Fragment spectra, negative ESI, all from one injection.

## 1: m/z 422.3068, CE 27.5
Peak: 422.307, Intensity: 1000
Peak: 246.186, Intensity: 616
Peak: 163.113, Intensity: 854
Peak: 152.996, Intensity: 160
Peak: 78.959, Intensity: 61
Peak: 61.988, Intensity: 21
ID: Ion C28H40NO2-, likely [M-H]- of C28H41NO2; structure open. Confidence 0.87.
Peak assignments: m/z 422.307 C28H40NO2- (precursor); m/z 246.186 C16H24NO-; m/z 163.113 C11H15O-

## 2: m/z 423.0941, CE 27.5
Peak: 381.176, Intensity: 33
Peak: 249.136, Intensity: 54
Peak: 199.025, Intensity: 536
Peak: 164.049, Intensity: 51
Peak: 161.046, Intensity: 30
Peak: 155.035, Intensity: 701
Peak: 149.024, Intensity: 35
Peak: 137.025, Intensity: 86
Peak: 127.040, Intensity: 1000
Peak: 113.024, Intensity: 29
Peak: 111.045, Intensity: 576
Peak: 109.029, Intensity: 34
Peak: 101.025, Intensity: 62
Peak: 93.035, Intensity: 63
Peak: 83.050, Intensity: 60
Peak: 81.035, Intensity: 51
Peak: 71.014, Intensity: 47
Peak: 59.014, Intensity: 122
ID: Ion formula probably C19H19O11-. Confidence 0.51.
Peak assignments: m/z 199.025 C8H7O6-; m/z 155.035 C7H7O4-; m/z 137.025 C7H5O3-; m/z 127.040 C6H7O3-; m/z 111.045 C6H7O2-; m/z 101.025 C4H5O3-; m/z 93.035 C6H5O-; m/z 83.050 C5H7O-; m/z 81.035 C5H5O-; m/z 71.014 C3H3O2-; m/z 59.014 C2H3O2-

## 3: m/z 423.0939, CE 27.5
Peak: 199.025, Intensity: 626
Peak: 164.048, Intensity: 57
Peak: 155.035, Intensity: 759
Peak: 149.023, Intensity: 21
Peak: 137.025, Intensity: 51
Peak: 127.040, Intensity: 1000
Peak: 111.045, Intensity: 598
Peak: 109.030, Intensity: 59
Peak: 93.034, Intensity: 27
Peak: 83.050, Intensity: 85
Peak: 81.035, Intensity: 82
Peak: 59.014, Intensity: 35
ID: Ion formula probably C19H19O11-. Confidence 0.51.
Peak assignments: m/z 199.025 C8H7O6-; m/z 155.035 C7H7O4-; m/z 137.025 C7H5O3-; m/z 127.040 C6H7O3-; m/z 111.045 C6H7O2-; m/z 109.030 C6H5O2-; m/z 83.050 C5H7O-; m/z 81.035 C5H5O-

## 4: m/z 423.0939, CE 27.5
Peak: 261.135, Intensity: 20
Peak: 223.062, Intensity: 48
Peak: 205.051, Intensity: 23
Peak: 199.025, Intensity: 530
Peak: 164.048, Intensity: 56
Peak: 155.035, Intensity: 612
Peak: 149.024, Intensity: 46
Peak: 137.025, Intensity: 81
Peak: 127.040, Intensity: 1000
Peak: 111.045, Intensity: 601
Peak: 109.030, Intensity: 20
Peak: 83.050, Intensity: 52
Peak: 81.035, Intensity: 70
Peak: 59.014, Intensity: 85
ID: Ion formula probably C19H19O11-. Confidence 0.51.
Peak assignments: m/z 223.062 C11H11O5-; m/z 199.025 C8H7O6-; m/z 155.035 C7H7O4-; m/z 149.024 C8H5O3-; m/z 137.025 C7H5O3-; m/z 127.040 C6H7O3-; m/z 111.045 C6H7O2-; m/z 83.050 C5H7O-; m/z 81.035 C5H5O-; m/z 59.014 C2H3O2-

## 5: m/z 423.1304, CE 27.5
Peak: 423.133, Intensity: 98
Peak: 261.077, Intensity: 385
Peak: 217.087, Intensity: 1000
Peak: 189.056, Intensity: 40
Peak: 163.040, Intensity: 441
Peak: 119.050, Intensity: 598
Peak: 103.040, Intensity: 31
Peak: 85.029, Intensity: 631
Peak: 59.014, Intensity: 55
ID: Ion C20H23O10-, likely [M-H]- of C20H24O10; structure open. Confidence 0.84.
Peak assignments: m/z 423.133 C20H23O10- (precursor); m/z 261.077 C14H13O5-; m/z 217.087 C13H13O3-; m/z 189.056 C11H9O3-; m/z 163.040 C9H7O3-; m/z 119.050 C8H7O-; m/z 85.029 C4H5O2-; m/z 59.014 C2H3O2-

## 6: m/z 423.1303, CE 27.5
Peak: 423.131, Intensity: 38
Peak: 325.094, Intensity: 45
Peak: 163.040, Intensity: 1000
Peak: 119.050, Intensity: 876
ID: Ion C20H23O10-, likely [M-H]- of C20H24O10; structure open. Confidence 0.84.
Peak assignments: m/z 423.131 C20H23O10- (precursor); m/z 325.094 C15H17O8- (loss of C5H6O2); m/z 163.040 C9H7O3-; m/z 119.050 C8H7O-

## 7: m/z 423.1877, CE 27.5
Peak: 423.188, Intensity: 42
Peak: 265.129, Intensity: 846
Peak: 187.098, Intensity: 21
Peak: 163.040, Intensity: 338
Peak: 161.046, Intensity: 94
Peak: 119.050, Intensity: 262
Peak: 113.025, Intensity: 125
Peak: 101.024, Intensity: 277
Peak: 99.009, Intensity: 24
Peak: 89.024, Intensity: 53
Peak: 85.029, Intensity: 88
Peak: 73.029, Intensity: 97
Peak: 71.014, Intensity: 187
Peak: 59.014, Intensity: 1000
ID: Ion formula probably C18H31O11-. Confidence 0.70.
Peak assignments: m/z 423.188 C18H31O11- (precursor); m/z 265.129 C11H21O7-; m/z 163.040 C9H7O3-; m/z 161.046 C6H9O5-; m/z 119.050 C8H7O-; m/z 113.025 C5H5O3-; m/z 101.024 C4H5O3-; m/z 89.024 C3H5O3-; m/z 85.029 C4H5O2-; m/z 73.029 C3H5O2-; m/z 71.014 C3H3O2-; m/z 59.014 C2H3O2-

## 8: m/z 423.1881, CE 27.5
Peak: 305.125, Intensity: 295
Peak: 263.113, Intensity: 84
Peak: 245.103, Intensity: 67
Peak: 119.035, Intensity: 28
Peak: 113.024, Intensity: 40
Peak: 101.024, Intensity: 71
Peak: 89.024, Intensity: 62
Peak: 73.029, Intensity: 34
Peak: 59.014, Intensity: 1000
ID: Ion formula probably C18H31O11-. Confidence 0.70.
Peak assignments: m/z 305.125 C13H21O8-; m/z 263.113 C11H19O7-; m/z 245.103 C11H17O6-; m/z 113.024 C5H5O3-; m/z 101.024 C4H5O3-; m/z 89.024 C3H5O3-; m/z 59.014 C2H3O2-

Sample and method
Organism listed for the study: Coptis chinensis
Mass spectrometer: Q Exactive
Project: Reference metabolome of Coptis chinensis, several tissues, redundant spectra removed
